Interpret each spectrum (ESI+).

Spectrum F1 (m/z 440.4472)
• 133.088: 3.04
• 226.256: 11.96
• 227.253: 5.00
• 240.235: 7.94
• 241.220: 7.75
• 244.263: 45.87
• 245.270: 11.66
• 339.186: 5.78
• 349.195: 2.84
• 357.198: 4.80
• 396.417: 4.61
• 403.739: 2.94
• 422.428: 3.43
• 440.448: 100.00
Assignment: Tentative composition C28H58NO2+. RT = 12.9 min

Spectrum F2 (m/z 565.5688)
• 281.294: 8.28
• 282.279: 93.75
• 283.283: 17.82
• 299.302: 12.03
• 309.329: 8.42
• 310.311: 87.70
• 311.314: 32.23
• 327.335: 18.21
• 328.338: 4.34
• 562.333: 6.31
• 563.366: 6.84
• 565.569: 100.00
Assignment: Likely N-[2-(hexadecanoylamino)ethyl]octadecanamide, CCCCCCCCCCCCCCCCCC(=O)NCCNC(=O)CCCCCCCCCCCCCCC or a close isomer (C36H72N2O2, [M+H]+). Likely class: Fatty Acyls. This scan alone may not settle the call. Estimated probability 0.72. RT = 12.9 min.
Annotated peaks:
565.569 precursor
310.311 C20H40NO+
282.279 C18H36NO+
281.294 C18H37N2+
Structure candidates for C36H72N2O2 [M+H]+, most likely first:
N-[2-(hexadecanoylamino)ethyl]octadecanamide, CCCCCCCCCCCCCCCCCC(=O)NCCNC(=O)CCCCCCCCCCCCCCC 0.72
not listed 0.28

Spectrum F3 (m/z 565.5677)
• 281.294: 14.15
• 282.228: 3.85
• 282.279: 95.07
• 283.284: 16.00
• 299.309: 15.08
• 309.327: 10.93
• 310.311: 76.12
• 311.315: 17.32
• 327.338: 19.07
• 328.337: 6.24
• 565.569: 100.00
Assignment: Likely N-[2-(hexadecanoylamino)ethyl]octadecanamide, CCCCCCCCCCCCCCCCCC(=O)NCCNC(=O)CCCCCCCCCCCCCCC or a close isomer (C36H72N2O2, [M+H]+). This scan alone may not settle the call. Estimated probability 0.74. RT = 12.9 min.
Annotated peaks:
565.569 precursor
310.311 C20H40NO+
309.327 C20H41N2+
282.279 C18H36NO+
281.294 C18H37N2+
Structure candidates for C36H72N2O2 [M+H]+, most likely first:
N-[2-(hexadecanoylamino)ethyl]octadecanamide, CCCCCCCCCCCCCCCCCC(=O)NCCNC(=O)CCCCCCCCCCCCCCC 0.74
not listed 0.26

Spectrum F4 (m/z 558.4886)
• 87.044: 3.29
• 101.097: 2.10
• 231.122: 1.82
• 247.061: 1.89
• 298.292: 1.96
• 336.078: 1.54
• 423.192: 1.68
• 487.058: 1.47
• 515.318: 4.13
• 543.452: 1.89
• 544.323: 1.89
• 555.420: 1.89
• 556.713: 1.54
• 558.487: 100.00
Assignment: Ion formula C34H65NNaO3+; adduct and structure open. Another ion of the same compound would help confirm this. RT = 12.9 min

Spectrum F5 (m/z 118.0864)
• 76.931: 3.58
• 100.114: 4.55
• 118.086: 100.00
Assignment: Ion formula C5H12NO2+; adduct and structure open. This scan alone may not settle the call. RT = 13.0 min

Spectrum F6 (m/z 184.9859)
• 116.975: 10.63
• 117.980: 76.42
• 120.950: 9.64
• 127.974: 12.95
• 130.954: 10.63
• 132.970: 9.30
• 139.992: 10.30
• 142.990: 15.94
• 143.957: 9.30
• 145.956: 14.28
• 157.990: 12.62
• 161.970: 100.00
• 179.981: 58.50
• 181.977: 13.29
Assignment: Reads as inorganic or metal-containing ion. Estimated probability 0.80. RT = 13.0 min

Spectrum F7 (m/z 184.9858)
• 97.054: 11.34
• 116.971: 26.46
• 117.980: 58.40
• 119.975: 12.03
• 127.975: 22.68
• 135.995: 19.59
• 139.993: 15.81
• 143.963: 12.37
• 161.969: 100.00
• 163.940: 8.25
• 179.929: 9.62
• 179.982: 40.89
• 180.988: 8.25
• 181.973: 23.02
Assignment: Reads as inorganic or metal-containing ion. Estimated probability 0.80. RT = 13.0 min

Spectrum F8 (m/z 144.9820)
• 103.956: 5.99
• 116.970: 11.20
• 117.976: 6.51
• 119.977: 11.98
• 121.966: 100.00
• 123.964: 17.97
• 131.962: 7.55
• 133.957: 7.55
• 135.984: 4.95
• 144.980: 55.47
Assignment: Reads as inorganic or metal-containing ion. Estimated probability 0.80. RT = 13.1 min

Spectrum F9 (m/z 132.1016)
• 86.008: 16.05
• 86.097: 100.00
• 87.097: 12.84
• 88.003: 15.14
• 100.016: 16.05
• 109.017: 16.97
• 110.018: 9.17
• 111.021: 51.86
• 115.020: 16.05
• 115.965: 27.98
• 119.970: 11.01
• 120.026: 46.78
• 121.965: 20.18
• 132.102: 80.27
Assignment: Ion formula C6H14NO2+; adduct and structure open. This scan alone may not settle the call. Some main peaks are unassigned, so the spectrum may be mixed. RT = 13.1 min

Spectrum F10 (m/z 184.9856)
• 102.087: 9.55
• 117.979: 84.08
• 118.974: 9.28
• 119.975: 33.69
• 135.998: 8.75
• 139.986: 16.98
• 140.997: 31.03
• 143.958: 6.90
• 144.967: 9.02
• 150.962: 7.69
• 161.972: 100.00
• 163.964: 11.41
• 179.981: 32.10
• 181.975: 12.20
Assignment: Reads as inorganic or metal-containing ion. Estimated probability 0.80. RT = 13.1 min

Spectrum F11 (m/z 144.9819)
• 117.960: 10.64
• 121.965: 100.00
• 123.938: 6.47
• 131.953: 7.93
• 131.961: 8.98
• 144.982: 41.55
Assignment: Reads as inorganic or metal-containing ion. Estimated probability 0.80. RT = 13.1 min

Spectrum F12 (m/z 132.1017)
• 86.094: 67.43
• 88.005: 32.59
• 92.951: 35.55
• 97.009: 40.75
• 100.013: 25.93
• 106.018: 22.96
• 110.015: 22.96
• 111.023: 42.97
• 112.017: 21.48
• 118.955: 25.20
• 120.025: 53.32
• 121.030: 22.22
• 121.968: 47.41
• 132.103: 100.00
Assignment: Ion formula C6H14NO2+; adduct and structure open. This scan alone may not settle the call. Some main peaks are unassigned, so the spectrum may be mixed. RT = 13.1 min

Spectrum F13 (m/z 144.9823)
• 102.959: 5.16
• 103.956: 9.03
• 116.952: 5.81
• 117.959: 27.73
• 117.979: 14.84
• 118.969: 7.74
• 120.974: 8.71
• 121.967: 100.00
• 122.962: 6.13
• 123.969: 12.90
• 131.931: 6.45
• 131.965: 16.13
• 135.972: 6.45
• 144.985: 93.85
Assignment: Reads as inorganic or metal-containing ion. Estimated probability 0.80. RT = 13.1 min

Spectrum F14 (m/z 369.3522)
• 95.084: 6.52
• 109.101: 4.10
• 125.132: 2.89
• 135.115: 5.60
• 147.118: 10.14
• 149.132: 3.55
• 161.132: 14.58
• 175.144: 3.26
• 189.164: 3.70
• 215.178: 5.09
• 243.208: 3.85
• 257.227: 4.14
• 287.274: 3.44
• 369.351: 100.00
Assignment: Tentatively Cholesterol, CC(C)CCCC(C)C1CCC2C3CC=C4CC(O)CCC4(C)C3CCC12C or a related isomer (C27H46O, [M+H-H2O]+). Likely class: Steroids and steroid derivatives. Estimated probability 0.58. RT = 13.1 min.
Annotated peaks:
369.351 precursor
287.274 C21H35+ loss of C6H10
215.178 C16H23+ loss of C11H22
189.164 C14H21+ loss of C13H24
161.132 C12H17+
149.132 C11H17+
125.132 C9H17+
109.101 C8H13+
Structure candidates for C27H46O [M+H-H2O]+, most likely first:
Cholesterol, CC(C)CCCC(C)C1CCC2C3CC=C4CC(O)CCC4(C)C3CCC12C 0.28
CC(C)CCCC(C)C1CCC2C3CC(O)C45CC4CCC5(C)C3CCC12C 0.06
CC(C)CCCC(C)C1CCC2C3C(O)CC4=CCCCC4(C)C3CCC12C 0.04
5alpha-cholest-7-en-3beta-ol, CC(C)CCCC(C)C1CCC2C3=CCC4CC(O)CCC4(C)C3CCC21C 0.03
CC(C)CCCC(C)C1CCC2C3CC=C4CCCC(O)C4(C)C3CCC12C 0.03
not listed 0.56

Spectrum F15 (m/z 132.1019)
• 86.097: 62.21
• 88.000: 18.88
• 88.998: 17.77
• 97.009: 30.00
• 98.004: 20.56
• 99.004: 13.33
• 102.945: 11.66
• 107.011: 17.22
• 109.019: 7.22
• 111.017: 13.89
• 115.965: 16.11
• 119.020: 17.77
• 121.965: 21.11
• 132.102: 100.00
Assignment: Likely formula C6H13NO2 ([M+H]+, ion C6H14NO2+). Some main peaks are unassigned, so the spectrum may be mixed. RT = 13.2 min

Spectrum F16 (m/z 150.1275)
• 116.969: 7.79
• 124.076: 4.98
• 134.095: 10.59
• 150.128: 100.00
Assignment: Tentative composition C10H16N+. This scan alone may not settle the call. RT = 13.2 min

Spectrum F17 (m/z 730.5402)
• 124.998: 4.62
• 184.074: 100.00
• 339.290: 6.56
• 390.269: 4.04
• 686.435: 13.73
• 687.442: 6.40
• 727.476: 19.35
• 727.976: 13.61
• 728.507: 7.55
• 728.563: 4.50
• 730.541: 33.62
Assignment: Likely formula C40H76NO8P ([M+H]+, ion C40H77NO8P+). Likely class: Glycerophospholipids. This scan alone may not settle the call. Estimated probability 0.91. RT = 13.5 min.
Annotated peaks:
730.541 precursor
339.290 C21H39O3+
184.074 C5H15NO4P+

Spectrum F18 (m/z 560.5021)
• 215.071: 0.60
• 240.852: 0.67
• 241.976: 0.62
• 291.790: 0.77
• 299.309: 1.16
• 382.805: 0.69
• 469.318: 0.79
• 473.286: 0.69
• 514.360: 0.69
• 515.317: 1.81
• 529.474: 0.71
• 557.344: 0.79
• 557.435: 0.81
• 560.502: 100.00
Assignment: Ion formula C34H67NNaO3+; adduct and structure open. Another ion of the same compound would help confirm this. RT = 13.6 min

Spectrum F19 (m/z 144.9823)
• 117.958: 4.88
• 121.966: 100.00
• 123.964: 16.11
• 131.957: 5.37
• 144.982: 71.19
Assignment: Reads as inorganic or metal-containing ion. Estimated probability 0.80. RT = 13.6 min

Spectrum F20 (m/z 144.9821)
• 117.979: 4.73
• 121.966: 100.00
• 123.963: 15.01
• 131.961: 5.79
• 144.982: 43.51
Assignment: Reads as inorganic or metal-containing ion. Estimated probability 0.80. RT = 13.6 min

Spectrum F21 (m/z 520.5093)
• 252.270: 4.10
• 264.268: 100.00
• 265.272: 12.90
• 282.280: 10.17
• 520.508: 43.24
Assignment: Ion formula C34H66NO2+; adduct and structure open. Likely class: Sphingolipids. This scan alone may not settle the call. Estimated probability 0.98. RT = 13.6 min.
Annotated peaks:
520.508 precursor
282.280 C18H36NO+
264.268 C18H34N+

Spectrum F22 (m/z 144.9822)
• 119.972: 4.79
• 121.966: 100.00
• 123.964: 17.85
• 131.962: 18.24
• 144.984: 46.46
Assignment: Reads as inorganic or metal-containing ion. Estimated probability 0.80. RT = 13.6 min

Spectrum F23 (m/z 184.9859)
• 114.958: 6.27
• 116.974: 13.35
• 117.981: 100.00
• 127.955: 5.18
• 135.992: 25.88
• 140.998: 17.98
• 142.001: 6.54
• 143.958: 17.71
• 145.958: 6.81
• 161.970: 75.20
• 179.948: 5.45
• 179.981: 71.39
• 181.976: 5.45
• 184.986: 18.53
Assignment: Reads as inorganic or metal-containing ion. Estimated probability 0.80. RT = 13.7 min

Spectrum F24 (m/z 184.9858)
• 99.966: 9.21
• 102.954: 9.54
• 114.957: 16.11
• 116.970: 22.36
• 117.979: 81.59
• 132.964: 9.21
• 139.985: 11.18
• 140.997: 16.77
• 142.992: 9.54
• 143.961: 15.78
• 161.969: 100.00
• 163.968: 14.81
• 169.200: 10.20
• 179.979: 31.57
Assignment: Reads as inorganic or metal-containing ion. Estimated probability 0.80. RT = 13.7 min

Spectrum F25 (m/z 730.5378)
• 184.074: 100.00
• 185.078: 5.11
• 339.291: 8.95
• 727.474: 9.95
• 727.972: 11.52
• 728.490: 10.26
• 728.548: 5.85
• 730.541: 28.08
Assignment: Likely formula C40H76NO8P ([M+H]+, ion C40H77NO8P+). Likely class: Glycerophospholipids. This scan alone may not settle the call. Estimated probability 0.89. RT = 13.7 min.
Annotated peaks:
730.541 precursor
184.074 C5H15NO4P+

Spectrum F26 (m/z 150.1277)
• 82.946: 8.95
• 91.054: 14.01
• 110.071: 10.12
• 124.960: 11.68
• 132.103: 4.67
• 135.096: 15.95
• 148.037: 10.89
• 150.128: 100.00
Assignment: Tentative composition C10H16N+. RT = 13.8 min

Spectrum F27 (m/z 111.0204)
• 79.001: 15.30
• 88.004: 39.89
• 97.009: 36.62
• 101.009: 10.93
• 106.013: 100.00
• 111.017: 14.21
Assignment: Ion formula C2H8O3P+; adduct and structure open. This scan alone may not settle the call. Some main peaks are unassigned, so the spectrum may be mixed. RT = 13.9 min

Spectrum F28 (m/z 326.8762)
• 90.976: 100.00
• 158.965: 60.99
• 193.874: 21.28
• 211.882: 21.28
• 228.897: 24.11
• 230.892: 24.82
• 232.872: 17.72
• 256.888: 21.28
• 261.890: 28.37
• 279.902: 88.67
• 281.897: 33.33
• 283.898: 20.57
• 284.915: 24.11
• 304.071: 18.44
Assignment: Reads as inorganic or metal-containing ion. Estimated probability 0.65. RT = 14.0 min

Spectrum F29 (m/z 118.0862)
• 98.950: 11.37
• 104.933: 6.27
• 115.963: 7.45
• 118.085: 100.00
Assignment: Tentative composition C5H12NO2+. RT = 14.1 min

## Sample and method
Sample origin: Mus musculus
Acquired on: maXis
Material: fetal intestine
Treatment: poly I:C, Streptococcus
Title: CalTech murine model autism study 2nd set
